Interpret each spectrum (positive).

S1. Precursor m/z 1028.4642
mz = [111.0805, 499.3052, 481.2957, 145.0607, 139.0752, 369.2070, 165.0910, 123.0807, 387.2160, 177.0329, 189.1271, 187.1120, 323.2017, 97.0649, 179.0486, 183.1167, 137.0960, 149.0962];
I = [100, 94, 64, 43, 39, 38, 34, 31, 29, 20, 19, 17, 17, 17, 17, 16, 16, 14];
assignment = ["C7H11O+", "", "", "C5H9N2O3+", "C8H11O2+", "", "C10H13O2+", "C8H11O+", "", "", "C13H17O+", "C13H15O+", "C22H27O2+", "C6H9O+", "", "C14H15+", "C9H13O+", "C10H13O+"]
-> Likely formula C48H73N3O19S ([M+H]+, ion C48H74N3O19S+). Class: Steroids and steroid derivatives. Observed at 3.0 min.

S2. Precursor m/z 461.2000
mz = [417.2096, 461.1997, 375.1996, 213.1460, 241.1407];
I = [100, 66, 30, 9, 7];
assignment = ["C18H34NaO9+ (loss of CO2)", "C19H34NaO11+ (precursor)", "C16H32NaO8+ (loss of C3H2O3)", "C10H22NaO3+", "C11H22NaO4+"]
-> Ion formula probably C19H34NaO11+. Observed at 3.1 min.

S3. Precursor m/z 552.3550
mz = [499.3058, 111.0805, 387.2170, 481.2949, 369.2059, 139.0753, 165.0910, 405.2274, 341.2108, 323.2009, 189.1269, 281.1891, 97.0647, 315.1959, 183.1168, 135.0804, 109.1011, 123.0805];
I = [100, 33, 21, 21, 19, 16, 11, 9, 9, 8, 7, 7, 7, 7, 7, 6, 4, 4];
assignment = ["C30H43O6+ (loss of 2 H2O + NH3)", "C7H11O+", "", "C30H41O5+ (loss of H9NO3)", "", "C8H11O2+", "C10H13O2+", "C23H33O6+", "", "", "C13H17O+", "C20H25O+", "C6H9O+", "C20H27O3+", "C14H15+", "C9H11O+", "", ""]
-> Likely formula C30H46O8 ([M+NH4]+, ion C30H50NO8+). Class: Steroids and steroid derivatives. Observed at 3.4 min.

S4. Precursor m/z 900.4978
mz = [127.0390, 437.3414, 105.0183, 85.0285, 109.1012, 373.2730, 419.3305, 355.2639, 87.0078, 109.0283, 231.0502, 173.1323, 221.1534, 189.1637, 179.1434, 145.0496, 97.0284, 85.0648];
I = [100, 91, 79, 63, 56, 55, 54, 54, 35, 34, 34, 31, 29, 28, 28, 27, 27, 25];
assignment = ["C6H7O3+", "C30H45O2+", "C3H5O4+", "C4H5O2+", "C8H13+", "C24H37O3+", "C30H43O+", "C24H35O2+", "C3H3O3+", "C6H5O2+", "C9H11O7+", "C13H17+", "C14H21O2+", "C14H21+", "C12H19O+", "C6H9O4+", "C5H5O2+", "C5H9O+"]
-> Likely formula C45H70O17 ([M+NH4]+, ion C45H74NO17+). Observed at 3.4 min.

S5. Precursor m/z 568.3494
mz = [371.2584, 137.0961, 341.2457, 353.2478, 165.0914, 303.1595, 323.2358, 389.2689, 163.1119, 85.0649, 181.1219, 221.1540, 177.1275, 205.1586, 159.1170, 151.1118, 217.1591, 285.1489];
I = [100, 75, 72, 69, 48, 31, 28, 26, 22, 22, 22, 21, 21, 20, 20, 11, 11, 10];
assignment = ["C24H35O3+", "C9H13O+", "", "", "C10H13O2+", "C18H23O4+", "", "C24H37O4+", "C11H15O+", "C5H9O+", "C11H17O2+", "C14H21O2+", "C12H17O+", "C14H21O+", "C12H15+", "C10H15O+", "C15H21O+", "C18H21O3+"]
-> Ion formula probably C30H50NO9+. Observed at 3.6 min.
Chance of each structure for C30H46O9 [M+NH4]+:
- CC1(OC2OC(CO)C(O)C(O)C2O)CCC2(C)C(CCC3C2CCC2(C)C(C4=CC(=O)OC4)CCC32O)C1: 22%
- something else: 78%

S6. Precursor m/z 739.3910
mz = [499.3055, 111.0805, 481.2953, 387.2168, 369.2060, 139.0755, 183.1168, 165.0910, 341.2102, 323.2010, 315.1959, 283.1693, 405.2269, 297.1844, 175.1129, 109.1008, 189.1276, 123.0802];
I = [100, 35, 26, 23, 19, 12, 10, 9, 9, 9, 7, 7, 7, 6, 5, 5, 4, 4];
assignment = ["C30H43O6+", "C7H11O+", "C30H41O5+", "C23H31O5+", "C23H29O4+", "C8H11O2+", "C14H15+", "C10H13O2+", "C22H29O3+", "C22H27O2+", "C20H27O3+", "C19H23O2+", "C23H33O6+", "C20H25O2+", "", "C8H13+", "", ""]
-> Likely formula C38H58O14 ([M+H]+, ion C38H59O14+). Class: Steroids and steroid derivatives. Observed at 3.2 min.
Chance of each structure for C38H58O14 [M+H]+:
- CC(=O)OC(C)(C)C=CC(=O)C(C)(O)C1C(O)CC2(C)C3C(O)C=C4C(CC(OC5OC(CO)C(O)C(O)C5O)C(O)C4(C)C)C3(C)C(=O)CC12C (in silico): 15%
- something else: 85%

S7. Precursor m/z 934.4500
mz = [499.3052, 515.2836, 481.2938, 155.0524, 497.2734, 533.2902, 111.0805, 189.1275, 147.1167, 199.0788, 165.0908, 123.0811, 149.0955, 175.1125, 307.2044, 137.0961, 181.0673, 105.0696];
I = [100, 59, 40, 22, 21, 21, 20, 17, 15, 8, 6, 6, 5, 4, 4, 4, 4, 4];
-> Low-mass fragments fit 147.1167 C11H15+, 123.0811 C8H11O+, 111.0805 C7H11O+. No formula scored well. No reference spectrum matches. Observed at 3.2 min.

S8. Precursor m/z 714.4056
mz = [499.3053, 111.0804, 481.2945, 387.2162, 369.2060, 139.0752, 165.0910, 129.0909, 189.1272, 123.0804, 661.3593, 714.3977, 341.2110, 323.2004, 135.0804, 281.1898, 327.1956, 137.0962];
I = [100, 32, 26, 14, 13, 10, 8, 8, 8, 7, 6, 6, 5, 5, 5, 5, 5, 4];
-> The ion is C36H60NO13+. Much of the strong signal is not assigned to this ion. Observed at 3.0 min.

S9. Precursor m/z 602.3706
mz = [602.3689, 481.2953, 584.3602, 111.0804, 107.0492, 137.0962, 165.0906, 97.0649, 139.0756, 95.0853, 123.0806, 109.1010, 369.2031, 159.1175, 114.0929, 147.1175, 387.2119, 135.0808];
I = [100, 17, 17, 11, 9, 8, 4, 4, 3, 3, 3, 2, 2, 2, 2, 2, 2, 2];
assignment = ["C34H52NO8+ (precursor)", "C30H41O5+", "C34H50NO7+ (loss of H2O)", "C7H11O+", "C7H7O+", "C9H13O+", "C10H13O2+", "C6H9O+", "C8H11O2+", "C7H11+", "C8H11O+", "C8H13+", "", "C12H15+", "", "C11H15+", "", "C9H11O+"]
-> Ion formula probably C34H52NO8+. A better scan would help confirm this. Observed at 3.1 min.

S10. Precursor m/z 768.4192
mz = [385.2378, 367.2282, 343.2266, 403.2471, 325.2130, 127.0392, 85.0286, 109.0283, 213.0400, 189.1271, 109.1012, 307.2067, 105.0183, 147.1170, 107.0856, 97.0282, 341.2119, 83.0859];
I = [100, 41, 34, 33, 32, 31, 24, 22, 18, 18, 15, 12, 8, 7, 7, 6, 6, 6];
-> Low-mass fragments fit 147.1170 C11H15+, 127.0392 C6H7O3+, 109.1012 C8H13+, 107.0856 C8H11+, 105.0183 C3H5O4+, 85.0286 C4H5O2+, 83.0859 C6H11+. No formula scored well. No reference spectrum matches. Observed at 3.3 min.

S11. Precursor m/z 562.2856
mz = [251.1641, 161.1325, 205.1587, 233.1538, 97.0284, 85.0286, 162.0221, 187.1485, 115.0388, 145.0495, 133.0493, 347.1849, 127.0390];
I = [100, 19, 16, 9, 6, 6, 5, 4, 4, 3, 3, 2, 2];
assignment = ["C15H23O3+", "C12H17+", "C14H21O+", "C15H21O2+", "C5H5O2+", "C4H5O2+", "", "C14H19+", "", "", "", "", ""]
-> Likely formula C26H40O12 ([M+NH4]+, ion C26H44NO12+). Observed at 3.3 min.

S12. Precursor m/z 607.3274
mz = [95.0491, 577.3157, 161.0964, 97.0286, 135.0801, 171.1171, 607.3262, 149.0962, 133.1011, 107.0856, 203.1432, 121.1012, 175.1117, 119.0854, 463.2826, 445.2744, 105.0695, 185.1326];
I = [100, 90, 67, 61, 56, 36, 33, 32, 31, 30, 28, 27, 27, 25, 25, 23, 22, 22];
assignment = ["C6H7O+", "C35H45O7+ (loss of CH2O)", "C11H13O+", "C5H5O2+", "C9H11O+", "C13H15+", "C36H47O8+ (precursor)", "C10H13O+", "C10H13+", "C8H11+", "C14H19O+", "C9H13+", "C12H15O+", "C9H11+", "C30H39O4+", "C30H37O3+", "C8H9+", "C14H17+"]
-> Ion formula probably C36H47O8+. Another ion of the same compound would help confirm this. Observed at 3.5 min.

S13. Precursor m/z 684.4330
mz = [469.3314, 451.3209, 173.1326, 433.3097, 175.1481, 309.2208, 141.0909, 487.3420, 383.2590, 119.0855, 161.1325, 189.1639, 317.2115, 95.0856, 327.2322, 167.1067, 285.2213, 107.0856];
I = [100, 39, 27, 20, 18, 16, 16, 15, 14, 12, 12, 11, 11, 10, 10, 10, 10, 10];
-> Likely formula C36H58O11 ([M+NH4]+, ion C36H62NO11+). Much of the strong signal is not assigned to this ion. Observed at 2.9 min.

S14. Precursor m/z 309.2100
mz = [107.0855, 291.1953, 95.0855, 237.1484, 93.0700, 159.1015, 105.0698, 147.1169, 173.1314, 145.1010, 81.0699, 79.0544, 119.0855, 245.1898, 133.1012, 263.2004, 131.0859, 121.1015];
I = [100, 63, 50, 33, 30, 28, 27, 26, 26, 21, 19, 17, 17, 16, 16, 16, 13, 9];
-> Low-mass fragments fit 147.1169 C11H15+, 145.1010 C11H13+, 133.1012 C10H13+, 131.0859 C10H11+, 121.1015 C9H13+, 119.0855 C9H11+, 107.0855 C8H11+, 105.0698 C8H9+, 95.0855 C7H11+, 93.0700 C7H9+, 81.0699 C6H9+, 79.0544 C6H7+. No formula scored well. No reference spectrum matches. Observed at 3.5 min.

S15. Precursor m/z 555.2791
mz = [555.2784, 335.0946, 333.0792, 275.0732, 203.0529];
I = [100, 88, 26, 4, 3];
assignment = ["C26H44NaO11+ (precursor)", "C11H20NaO10+", "C11H18NaO10+", "C9H16NaO8+", ""]
-> Likely formula C26H44O11 ([M+Na]+, ion C26H44NaO11+). Observed at 3.1 min.

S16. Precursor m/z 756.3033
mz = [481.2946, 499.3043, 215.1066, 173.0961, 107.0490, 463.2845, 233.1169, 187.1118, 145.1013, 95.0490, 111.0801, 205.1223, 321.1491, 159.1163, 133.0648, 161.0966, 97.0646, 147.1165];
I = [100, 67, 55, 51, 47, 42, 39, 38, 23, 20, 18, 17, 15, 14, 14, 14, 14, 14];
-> Low-mass fragments fit 159.1163 C12H15+, 147.1165 C11H15+, 145.1013 C11H13+. Formula candidates: C42H46NO12+ 0.45. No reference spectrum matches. Observed at 3.4 min.

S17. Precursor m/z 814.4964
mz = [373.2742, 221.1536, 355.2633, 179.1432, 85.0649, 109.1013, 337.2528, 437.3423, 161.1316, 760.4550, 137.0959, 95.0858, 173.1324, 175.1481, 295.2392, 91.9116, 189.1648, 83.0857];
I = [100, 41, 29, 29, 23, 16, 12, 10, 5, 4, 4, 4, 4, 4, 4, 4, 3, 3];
assignment = ["C24H37O3+", "C14H21O2+", "C24H35O2+", "C12H19O+", "C5H9O+", "C8H13+", "C24H33O+", "C30H45O2+", "C12H17+", "", "C9H13O+", "", "", "", "", "", "", ""]
-> Likely formula C42H68O14 ([M+NH4]+, ion C42H72NO14+). A better scan would help confirm this. Observed at 3.2 min.

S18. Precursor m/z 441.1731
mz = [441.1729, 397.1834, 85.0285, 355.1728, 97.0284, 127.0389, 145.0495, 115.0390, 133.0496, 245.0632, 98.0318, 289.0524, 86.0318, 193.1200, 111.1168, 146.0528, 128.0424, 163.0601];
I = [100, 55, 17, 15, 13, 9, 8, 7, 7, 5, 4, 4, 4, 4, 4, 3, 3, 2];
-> Precursor loses CO2 to 397.1834, C3H2O3 to 355.1728. Low-mass fragments fit 115.0390 C5H7O3+, 111.1168 C8H15+, 97.0284 C5H5O2+, 85.0285 C4H5O2+. No formula scored well. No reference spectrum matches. Observed at 2.9 min.

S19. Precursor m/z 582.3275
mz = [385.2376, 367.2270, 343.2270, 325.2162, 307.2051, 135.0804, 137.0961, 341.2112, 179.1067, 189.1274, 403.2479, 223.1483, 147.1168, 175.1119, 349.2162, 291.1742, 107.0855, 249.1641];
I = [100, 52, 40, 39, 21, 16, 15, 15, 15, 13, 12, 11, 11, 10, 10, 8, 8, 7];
assignment = ["C24H33O4+", "", "C22H31O3+", "C22H29O2+", "C22H27O+", "C9H11O+", "C9H13O+", "C22H29O3+", "C11H15O2+", "C13H17O+", "C24H35O5+", "C17H19+", "C11H15+", "C12H15O+", "", "C21H23O+", "C8H11+", "C19H21+"]
-> [M+NH4]+ of C30H44O10; a weak lead is CC(=O)C1C(O)CC2(C)C3CC=C4C(CC(OC5OC(CO)C(O)C(O)C5O)C(=O)C4(C)C)C3(C)C(=O)CC12C or something close to it. Class: Steroids and steroid derivatives. Observed at 3.0 min.
Chance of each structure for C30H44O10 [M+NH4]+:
- CC(=O)C1C(O)CC2(C)C3CC=C4C(CC(OC5OC(CO)C(O)C(O)C5O)C(=O)C4(C)C)C3(C)C(=O)CC12C: 39%
- something else: 61%

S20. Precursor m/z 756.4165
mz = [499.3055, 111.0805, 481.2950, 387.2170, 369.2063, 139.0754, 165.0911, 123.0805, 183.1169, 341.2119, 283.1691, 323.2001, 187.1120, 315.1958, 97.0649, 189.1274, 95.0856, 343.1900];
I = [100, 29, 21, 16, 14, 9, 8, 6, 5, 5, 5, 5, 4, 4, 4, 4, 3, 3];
assignment = ["C30H43O6+", "C7H11O+", "", "C23H31O5+", "C23H29O4+", "C8H11O2+", "C10H13O2+", "C8H11O+", "C14H15+", "C22H29O3+", "C19H23O2+", "C22H27O2+", "C13H15O+", "", "", "", "", ""]
-> Likely formula C38H58O14 ([M+NH4]+, ion C38H62NO14+). Observed at 3.2 min.
Chance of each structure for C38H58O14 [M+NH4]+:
- CC(=O)OC(C)(C)C=CC(=O)C(C)(O)C1C(O)CC2(C)C3C(O)C=C4C(CC(OC5OC(CO)C(O)C(O)C5O)C(O)C4(C)C)C3(C)C(=O)CC12C (in silico): 10%
- something else: 90%

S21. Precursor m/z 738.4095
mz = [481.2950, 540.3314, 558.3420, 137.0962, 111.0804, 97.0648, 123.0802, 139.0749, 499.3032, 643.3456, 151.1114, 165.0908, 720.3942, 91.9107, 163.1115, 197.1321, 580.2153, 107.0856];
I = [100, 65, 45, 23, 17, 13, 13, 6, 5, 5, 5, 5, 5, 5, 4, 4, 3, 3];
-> Low-mass fragments fit 137.0962 C9H13O+, 111.0804 C7H11O+, 97.0648 C6H9O+. Formula candidates: C38H60NO13+ 0.15. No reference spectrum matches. Observed at 2.9 min.

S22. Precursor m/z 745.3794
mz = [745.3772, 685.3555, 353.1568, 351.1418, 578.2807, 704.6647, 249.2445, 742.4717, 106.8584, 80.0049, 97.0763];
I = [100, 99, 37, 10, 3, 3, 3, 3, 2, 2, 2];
assignment = ["C38H58NaO13+ (precursor)", "C36H54NaO11+ (loss of C2H4O2)", "C16H26NaO7+", "C16H24NaO7+", "", "", "", "", "", "", ""]
-> [M+Na]+ of C38H58O13; a weak lead is CC(=O)OC(C)(C)C=CC(=O)C(C)(O)C1C(O)CC2(C)C3CC=C4C(CC(OC5OC(CO)C(O)C(O)C5O)C(O)C4(C)C)C3(C)C(=O)CC12C or something close to it. Class: Steroids and steroid derivatives. Observed at 3.4 min.
Chance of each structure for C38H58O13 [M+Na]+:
- CC(=O)OC(C)(C)C=CC(=O)C(C)(O)C1C(O)CC2(C)C3CC=C4C(CC(OC5OC(CO)C(O)C(O)C5O)C(O)C4(C)C)C3(C)C(=O)CC12C: 37%
- CC(=O)OC(C)(C)C=CC(=O)C(C)(O)C1C(O)CC2(C)C3CC=C4C(CC(O)C(OC5OC(CO)C(O)C(O)C5O)C4(C)C)C3(C)C(=O)CC12C (in silico): 4%
- something else: 59%

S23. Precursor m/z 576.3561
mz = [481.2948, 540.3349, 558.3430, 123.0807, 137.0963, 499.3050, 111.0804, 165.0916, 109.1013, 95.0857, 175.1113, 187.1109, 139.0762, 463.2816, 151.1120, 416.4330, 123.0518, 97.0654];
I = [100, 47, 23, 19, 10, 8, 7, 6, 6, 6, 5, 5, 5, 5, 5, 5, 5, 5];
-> Precursor loses H2O to 558.3430, 2 H2O to 540.3349. Formula candidates: C32H50NO8+ 0.72. If C32H50NO8+: fragments: 558.3430 C32H48NO7+, 540.3349 C32H46NO6+, 499.3050 C30H43O6+, 481.2948 C30H41O5+, 187.1109 C13H15O+, 175.1113 C12H15O+, 165.0916 C10H13O2+, 151.1120 C10H15O+, 139.0762 C8H11O2+, 137.0963 C9H13O+, 123.0807 C8H11O+, 111.0804 C7H11O+, 109.1013 C8H13+, 97.0654 C6H9O+, 95.0857 C7H11+. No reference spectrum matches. Observed at 3.3 min.

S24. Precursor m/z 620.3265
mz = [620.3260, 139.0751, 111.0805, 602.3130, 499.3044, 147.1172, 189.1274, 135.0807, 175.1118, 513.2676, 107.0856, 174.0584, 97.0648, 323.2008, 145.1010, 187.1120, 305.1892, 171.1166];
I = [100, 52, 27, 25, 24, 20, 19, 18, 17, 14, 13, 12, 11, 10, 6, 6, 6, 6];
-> Precursor loses H2O to 602.3130. Low-mass fragments fit 171.1166 C13H15+, 147.1172 C11H15+, 145.1010 C11H13+, 135.0807 C9H11O+, 111.0805 C7H11O+, 107.0856 C8H11+, 97.0648 C6H9O+. Formula candidates: C33H50NO8S+ 0.09. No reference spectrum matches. Observed at 3.2 min.

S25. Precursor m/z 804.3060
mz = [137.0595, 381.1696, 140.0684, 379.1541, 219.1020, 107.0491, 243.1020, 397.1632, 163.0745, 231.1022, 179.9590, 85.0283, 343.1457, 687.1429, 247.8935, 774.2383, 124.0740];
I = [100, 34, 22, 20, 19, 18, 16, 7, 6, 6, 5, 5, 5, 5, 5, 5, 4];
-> Low-mass fragments fit 107.0491 C7H7O+, 85.0283 C4H5O2+. No formula scored well. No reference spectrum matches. Observed at 3.2 min.

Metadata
Organism: Cucumis melo
Instrument: q-exactive
Study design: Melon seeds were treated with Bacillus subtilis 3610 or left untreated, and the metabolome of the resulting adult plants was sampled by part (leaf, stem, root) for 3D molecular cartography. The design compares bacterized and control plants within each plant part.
Treatment: untreated seeds (control)
Material: root
Time: 45 days plant
Dataset: Bacterized plants 2 - control and 3610
Keywords: Bacillus, melon
